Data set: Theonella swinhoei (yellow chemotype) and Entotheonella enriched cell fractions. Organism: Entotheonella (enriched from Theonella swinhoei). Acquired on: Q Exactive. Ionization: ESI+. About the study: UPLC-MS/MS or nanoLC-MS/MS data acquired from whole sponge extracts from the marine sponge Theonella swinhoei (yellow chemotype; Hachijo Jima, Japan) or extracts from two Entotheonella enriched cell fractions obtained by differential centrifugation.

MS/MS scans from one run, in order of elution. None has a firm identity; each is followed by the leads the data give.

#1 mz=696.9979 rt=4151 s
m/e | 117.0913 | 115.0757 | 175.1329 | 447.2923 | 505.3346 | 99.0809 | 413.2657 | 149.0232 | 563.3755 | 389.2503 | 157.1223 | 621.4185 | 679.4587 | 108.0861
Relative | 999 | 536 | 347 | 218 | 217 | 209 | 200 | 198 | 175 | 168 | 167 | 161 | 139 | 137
Small ions: 117.0913 C6H13O2+, 115.0757 C6H11O2+, 99.0809 C6H11O+. Formula: undetermined. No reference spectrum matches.

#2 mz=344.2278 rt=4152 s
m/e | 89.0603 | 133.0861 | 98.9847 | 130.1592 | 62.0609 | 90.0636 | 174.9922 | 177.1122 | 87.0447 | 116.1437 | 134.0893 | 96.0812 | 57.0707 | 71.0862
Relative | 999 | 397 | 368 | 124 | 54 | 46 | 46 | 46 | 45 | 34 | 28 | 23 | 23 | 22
Small ions: 130.1592 C8H20N+, 89.0603 C4H9O2+, 62.0609 C2H8NO+. Commonly read as 89.0603 (polyethylene glycol unit), though other structures fit. Formula: undetermined. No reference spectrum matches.

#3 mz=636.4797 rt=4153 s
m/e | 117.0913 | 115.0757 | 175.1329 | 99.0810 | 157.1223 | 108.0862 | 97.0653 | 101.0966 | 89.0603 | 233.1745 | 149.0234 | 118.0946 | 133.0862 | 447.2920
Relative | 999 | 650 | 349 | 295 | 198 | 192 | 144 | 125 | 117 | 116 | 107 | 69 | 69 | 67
Small ions: 117.0913 C6H13O2+, 115.0757 C6H11O2+, 101.0966 C6H13O+, 99.0810 C6H11O+, 97.0653 C6H9O+, 89.0603 C4H9O2+. Formula: undetermined. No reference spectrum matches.

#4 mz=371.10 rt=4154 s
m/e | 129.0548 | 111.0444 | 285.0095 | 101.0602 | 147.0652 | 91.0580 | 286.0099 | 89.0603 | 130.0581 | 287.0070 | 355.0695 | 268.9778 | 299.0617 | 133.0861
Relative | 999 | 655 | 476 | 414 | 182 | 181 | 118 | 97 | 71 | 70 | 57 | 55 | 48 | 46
Small ions: 129.0548 C6H9O3+, 111.0444 C6H7O2+, 101.0602 C5H9O2+, 89.0603 C4H9O2+. Formula: undetermined. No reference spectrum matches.

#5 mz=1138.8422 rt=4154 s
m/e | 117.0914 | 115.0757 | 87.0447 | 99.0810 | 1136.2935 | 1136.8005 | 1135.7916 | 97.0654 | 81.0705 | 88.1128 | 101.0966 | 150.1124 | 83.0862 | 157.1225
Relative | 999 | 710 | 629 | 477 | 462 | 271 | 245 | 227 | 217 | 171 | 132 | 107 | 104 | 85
Small ions: 117.0914 C6H13O2+, 115.0757 C6H11O2+, 101.0966 C6H13O+, 99.0810 C6H11O+, 97.0654 C6H9O+, 88.1128 C5H14N+, 87.0447 C4H7O2+, 83.0862 C6H11+, 81.0705 C6H9+. Formula: undetermined. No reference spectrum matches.

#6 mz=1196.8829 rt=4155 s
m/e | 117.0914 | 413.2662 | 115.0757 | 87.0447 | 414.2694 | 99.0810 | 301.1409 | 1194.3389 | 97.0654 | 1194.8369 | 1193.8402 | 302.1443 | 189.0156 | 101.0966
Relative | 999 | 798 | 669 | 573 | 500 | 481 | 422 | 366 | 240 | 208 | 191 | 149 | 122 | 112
Small ions: 117.0914 C6H13O2+, 115.0757 C6H11O2+, 101.0966 C6H13O+, 99.0810 C6H11O+, 97.0654 C6H9O+, 87.0447 C4H7O2+. Formula: undetermined. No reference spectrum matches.

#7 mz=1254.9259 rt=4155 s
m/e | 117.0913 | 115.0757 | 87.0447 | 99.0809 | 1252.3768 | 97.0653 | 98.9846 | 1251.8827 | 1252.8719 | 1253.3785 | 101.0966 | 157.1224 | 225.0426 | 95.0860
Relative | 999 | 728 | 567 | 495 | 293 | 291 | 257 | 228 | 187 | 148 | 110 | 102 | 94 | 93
Small ions: 117.0913 C6H13O2+, 115.0757 C6H11O2+, 101.0966 C6H13O+, 99.0809 C6H11O+, 97.0653 C6H9O+, 95.0860 C7H11+, 87.0447 C4H7O2+. Formula: undetermined. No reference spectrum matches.

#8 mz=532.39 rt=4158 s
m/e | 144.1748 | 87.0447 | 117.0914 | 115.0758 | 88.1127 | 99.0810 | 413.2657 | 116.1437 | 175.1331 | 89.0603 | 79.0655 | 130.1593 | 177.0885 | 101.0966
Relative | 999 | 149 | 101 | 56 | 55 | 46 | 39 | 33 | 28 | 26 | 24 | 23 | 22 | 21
Small ions: 144.1748 C9H22N+, 117.0914 C6H13O2+, 115.0758 C6H11O2+, 88.1127 C5H14N+, 87.0447 C4H7O2+. Formula: undetermined. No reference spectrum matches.

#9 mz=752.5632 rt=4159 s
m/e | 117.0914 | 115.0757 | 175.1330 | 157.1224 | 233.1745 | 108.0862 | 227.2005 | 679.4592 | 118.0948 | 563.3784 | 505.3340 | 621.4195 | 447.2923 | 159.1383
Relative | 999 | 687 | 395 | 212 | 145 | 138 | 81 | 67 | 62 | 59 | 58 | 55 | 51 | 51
Small ions: 159.1383 C9H19O2+, 117.0914 C6H13O2+, 115.0757 C6H11O2+. Formula: undetermined. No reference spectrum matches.

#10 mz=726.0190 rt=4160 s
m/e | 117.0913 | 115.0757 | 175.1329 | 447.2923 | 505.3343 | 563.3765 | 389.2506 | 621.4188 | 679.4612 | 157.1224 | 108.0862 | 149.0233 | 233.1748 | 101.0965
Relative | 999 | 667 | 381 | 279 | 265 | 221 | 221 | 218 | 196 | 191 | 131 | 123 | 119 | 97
Small ions: 117.0913 C6H13O2+, 115.0757 C6H11O2+, 101.0965 C6H13O+. Formula: undetermined. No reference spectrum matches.

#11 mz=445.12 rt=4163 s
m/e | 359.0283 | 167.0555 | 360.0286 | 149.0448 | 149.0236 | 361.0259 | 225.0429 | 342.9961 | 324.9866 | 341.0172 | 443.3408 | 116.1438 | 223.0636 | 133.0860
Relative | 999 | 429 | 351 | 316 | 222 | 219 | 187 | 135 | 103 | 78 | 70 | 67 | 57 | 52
Reads as siloxane background ion. Estimated probability 0.95.

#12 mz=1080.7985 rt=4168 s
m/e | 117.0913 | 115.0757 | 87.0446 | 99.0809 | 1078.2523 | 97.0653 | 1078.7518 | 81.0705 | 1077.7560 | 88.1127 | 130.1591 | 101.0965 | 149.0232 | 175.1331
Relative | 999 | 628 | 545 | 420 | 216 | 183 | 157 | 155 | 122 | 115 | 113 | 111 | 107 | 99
Small ions: 130.1591 C8H20N+, 117.0913 C6H13O2+, 115.0757 C6H11O2+, 101.0965 C6H13O+, 99.0809 C6H11O+, 97.0653 C6H9O+, 88.1127 C5H14N+, 87.0446 C4H7O2+, 81.0705 C6H9+. Formula: undetermined. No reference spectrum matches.

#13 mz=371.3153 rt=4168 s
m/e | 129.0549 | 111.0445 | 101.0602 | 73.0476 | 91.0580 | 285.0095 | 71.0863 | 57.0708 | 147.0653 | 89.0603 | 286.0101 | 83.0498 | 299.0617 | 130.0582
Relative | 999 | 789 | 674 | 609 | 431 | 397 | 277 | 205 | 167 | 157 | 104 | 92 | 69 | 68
Small ions: 129.0549 C6H9O3+, 111.0445 C6H7O2+, 101.0602 C5H9O2+, 89.0603 C4H9O2+, 83.0498 C5H7O+, 71.0863 C5H11+. Commonly read as 89.0603 (polyethylene glycol unit), though other structures fit. Formula: undetermined. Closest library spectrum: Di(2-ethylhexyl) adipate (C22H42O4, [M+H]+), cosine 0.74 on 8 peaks; too weak to name it.

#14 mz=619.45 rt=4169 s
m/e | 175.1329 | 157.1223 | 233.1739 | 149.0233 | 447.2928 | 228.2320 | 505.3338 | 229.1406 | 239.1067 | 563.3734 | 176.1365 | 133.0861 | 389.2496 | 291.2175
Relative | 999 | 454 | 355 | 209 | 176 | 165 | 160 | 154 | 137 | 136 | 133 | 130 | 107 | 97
Formula: undetermined. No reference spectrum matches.

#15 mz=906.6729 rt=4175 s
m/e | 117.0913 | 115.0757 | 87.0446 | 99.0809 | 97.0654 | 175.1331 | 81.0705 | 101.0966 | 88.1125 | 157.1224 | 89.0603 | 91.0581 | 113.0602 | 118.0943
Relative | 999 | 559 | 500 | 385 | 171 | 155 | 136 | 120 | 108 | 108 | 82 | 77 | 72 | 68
Small ions: 117.0913 C6H13O2+, 115.0757 C6H11O2+, 113.0602 C6H9O2+, 101.0966 C6H13O+, 99.0809 C6H11O+, 97.0654 C6H9O+, 89.0603 C4H9O2+, 88.1125 C5H14N+, 87.0446 C4H7O2+, 81.0705 C6H9+. Formula: undetermined. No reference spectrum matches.

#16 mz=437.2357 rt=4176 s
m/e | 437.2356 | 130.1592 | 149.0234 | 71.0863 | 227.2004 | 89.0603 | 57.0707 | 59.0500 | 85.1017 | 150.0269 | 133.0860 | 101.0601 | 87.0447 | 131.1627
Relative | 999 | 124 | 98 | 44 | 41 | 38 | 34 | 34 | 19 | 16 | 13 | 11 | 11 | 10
Small ions: 130.1592 C8H20N+, 101.0601 C5H9O2+, 89.0603 C4H9O2+, 87.0447 C4H7O2+, 85.1017 C6H13+, 71.0863 C5H11+, 59.0500 C3H7O+, 57.0707 C4H9+. Commonly read as 89.0603 (polyethylene glycol unit), though other structures fit. Formula: undetermined. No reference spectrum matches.

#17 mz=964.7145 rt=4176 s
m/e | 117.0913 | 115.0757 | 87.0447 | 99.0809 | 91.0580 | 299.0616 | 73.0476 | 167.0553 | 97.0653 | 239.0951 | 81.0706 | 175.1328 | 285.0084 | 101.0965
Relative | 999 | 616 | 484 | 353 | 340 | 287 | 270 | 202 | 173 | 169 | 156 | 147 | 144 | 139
Small ions: 117.0913 C6H13O2+, 115.0757 C6H11O2+, 101.0965 C6H13O+, 99.0809 C6H11O+, 97.0653 C6H9O+, 87.0447 C4H7O2+, 81.0706 C6H9+. Formula: undetermined. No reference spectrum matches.

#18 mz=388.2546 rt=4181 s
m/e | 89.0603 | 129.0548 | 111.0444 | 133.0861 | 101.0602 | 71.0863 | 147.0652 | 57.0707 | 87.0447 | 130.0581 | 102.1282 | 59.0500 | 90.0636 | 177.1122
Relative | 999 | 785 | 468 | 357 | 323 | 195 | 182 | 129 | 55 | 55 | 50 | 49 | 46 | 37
Small ions: 129.0548 C6H9O3+, 111.0444 C6H7O2+, 102.1282 C6H16N+, 101.0602 C5H9O2+, 89.0603 C4H9O2+, 87.0447 C4H7O2+, 71.0863 C5H11+. Commonly read as 89.0603 (polyethylene glycol unit), though other structures fit. Formula: undetermined. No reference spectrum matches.

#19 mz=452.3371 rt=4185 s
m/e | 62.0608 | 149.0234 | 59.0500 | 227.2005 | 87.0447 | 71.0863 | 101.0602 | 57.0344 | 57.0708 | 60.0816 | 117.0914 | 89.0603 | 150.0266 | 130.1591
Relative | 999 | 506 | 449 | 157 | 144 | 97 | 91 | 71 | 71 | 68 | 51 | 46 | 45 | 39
Small ions: 117.0914 C6H13O2+, 101.0602 C5H9O2+, 87.0447 C4H7O2+, 71.0863 C5H11+, 62.0608 C2H8NO+, 60.0816 C3H10N+, 59.0500 C3H7O+. Formula: undetermined. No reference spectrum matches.

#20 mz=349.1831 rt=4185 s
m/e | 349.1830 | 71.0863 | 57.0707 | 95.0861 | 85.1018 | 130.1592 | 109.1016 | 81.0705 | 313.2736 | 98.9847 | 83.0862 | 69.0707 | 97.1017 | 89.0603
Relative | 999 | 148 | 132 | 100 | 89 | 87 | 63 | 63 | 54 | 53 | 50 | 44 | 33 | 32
Small ions: 130.1592 C8H20N+, 109.1016 C8H13+, 97.1017 C7H13+, 95.0861 C7H11+, 89.0603 C4H9O2+, 85.1018 C6H13+, 83.0862 C6H11+, 81.0705 C6H9+, 71.0863 C5H11+, 69.0707 C5H9+. Commonly read as 89.0603 (polyethylene glycol unit), though other structures fit. Formula: undetermined. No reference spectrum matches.

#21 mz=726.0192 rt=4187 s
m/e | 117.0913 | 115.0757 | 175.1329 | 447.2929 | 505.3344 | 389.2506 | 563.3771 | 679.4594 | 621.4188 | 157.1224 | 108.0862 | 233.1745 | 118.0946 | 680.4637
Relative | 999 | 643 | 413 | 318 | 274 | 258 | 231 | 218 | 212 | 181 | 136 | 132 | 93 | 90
Small ions: 117.0913 C6H13O2+, 115.0757 C6H11O2+. Formula: undetermined. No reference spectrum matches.

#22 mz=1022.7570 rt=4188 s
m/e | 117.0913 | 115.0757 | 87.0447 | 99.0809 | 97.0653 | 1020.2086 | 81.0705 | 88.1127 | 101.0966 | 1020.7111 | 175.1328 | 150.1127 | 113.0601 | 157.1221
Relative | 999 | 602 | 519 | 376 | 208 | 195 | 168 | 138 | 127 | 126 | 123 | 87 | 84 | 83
Small ions: 150.1127 C6H16NO3+, 117.0913 C6H13O2+, 115.0757 C6H11O2+, 113.0601 C6H9O2+, 101.0966 C6H13O+, 99.0809 C6H11O+, 97.0653 C6H9O+, 88.1127 C5H14N+, 87.0447 C4H7O2+, 81.0705 C6H9+. Formula: undetermined. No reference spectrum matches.

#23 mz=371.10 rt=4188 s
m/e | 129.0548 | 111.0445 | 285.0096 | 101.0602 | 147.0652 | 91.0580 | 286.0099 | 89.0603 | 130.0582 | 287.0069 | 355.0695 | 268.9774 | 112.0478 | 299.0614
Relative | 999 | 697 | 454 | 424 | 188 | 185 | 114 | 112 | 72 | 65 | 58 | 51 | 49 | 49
Small ions: 129.0548 C6H9O3+, 111.0445 C6H7O2+, 101.0602 C5H9O2+, 89.0603 C4H9O2+. Formula: undetermined. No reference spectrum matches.

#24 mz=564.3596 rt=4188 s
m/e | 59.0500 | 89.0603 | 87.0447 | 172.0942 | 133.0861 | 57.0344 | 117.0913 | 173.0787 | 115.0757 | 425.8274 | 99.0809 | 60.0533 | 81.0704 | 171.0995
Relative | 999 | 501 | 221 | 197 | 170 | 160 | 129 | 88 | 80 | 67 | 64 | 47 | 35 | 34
Small ions: 117.0913 C6H13O2+, 115.0757 C6H11O2+, 99.0809 C6H11O+, 89.0603 C4H9O2+, 87.0447 C4H7O2+, 59.0500 C3H7O+. Commonly read as 89.0603 (polyethylene glycol unit), though other structures fit. Formula: undetermined. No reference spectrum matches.

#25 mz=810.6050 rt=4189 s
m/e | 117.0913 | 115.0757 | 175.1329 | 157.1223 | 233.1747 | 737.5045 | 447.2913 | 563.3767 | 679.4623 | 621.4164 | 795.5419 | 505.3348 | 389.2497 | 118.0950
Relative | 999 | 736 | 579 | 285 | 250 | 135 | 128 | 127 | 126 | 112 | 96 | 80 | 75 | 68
Small ions: 117.0913 C6H13O2+, 115.0757 C6H11O2+. Formula: undetermined. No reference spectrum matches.

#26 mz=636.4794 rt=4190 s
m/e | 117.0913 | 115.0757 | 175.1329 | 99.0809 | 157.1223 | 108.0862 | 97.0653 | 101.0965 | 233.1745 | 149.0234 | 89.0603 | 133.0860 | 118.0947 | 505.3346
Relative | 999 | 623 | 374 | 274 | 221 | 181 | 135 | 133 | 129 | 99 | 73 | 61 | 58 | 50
Small ions: 117.0913 C6H13O2+, 115.0757 C6H11O2+, 101.0965 C6H13O+, 99.0809 C6H11O+, 97.0653 C6H9O+, 89.0603 C4H9O2+. Formula: undetermined. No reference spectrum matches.

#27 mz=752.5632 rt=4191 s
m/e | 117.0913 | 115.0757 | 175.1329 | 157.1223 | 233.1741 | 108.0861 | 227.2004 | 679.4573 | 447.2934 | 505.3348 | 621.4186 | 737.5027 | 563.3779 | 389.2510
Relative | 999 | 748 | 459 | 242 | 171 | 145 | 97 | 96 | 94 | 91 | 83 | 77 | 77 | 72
Small ions: 117.0913 C6H13O2+, 115.0757 C6H11O2+. Formula: undetermined. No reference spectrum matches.

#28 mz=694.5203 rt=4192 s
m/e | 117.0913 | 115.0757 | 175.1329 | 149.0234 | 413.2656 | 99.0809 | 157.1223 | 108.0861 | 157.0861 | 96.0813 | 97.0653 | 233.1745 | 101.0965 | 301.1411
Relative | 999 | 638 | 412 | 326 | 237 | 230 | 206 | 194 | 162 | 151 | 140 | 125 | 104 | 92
Small ions: 117.0913 C6H13O2+, 115.0757 C6H11O2+, 101.0965 C6H13O+, 99.0809 C6H11O+, 97.0653 C6H9O+, 96.0813 C6H10N+. Formula: undetermined. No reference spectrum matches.

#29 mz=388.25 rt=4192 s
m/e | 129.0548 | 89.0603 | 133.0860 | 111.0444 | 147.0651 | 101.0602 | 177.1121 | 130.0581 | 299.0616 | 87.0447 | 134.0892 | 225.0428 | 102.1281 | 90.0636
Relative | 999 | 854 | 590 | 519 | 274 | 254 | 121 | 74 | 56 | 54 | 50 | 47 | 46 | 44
Small ions: 129.0548 C6H9O3+, 111.0444 C6H7O2+, 101.0602 C5H9O2+, 89.0603 C4H9O2+, 87.0447 C4H7O2+. Commonly read as 89.0603 (polyethylene glycol unit), though other structures fit. Formula: undetermined. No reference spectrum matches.
